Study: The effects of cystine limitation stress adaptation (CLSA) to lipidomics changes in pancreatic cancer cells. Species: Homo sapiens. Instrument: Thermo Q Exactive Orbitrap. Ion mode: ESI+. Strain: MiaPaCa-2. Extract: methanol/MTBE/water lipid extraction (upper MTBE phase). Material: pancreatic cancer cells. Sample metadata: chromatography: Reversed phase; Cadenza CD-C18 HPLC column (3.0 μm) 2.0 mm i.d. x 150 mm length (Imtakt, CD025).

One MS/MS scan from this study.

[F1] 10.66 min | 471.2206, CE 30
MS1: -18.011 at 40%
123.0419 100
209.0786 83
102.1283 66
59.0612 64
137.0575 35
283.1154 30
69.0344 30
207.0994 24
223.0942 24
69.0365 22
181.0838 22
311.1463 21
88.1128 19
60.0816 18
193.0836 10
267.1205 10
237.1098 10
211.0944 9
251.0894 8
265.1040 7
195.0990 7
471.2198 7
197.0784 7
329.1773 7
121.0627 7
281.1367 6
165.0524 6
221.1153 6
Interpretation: Fragments with one fitting formula: 102.1283 C6H16N+, 88.1128 C5H14N+.
